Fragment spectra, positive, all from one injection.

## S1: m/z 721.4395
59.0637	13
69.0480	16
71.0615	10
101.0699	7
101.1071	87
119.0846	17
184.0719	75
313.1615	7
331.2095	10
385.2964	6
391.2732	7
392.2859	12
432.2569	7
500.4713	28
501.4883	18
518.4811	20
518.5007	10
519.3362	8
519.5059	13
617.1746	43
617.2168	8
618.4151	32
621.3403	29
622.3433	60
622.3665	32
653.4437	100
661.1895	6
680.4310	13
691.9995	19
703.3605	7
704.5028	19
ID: Fragments with one fitting formula: 119.0846 C9H11+, 101.1071 C5H13N2+, 101.0699 C4H9N2O+. Observed at 321 s.

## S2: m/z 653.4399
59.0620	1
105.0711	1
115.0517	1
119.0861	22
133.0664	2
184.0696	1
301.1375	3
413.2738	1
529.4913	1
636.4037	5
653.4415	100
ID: Tentative composition C40H61O7+. This ion alone may not settle the call. Confidence 0.56. Observed at 325 s.
Fragment ions: 119.0861 C9H11+; 653.4415 C40H61O7+ (precursor)

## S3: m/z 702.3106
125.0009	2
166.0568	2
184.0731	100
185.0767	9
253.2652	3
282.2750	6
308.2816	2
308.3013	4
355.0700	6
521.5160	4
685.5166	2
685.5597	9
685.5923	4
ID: No annotation. Observed at 351 s.

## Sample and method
Study organism: Homo sapiens
Clinical group: Diabetic
Neuropathy: Neuropathy
Method: reversed-phase LC-MS QTOF positive mode
Title: Metabolomics Workbench ST000744 - GNPS - Metabolomics of intensive weight management clinic (IWMC) weight loss
Accession: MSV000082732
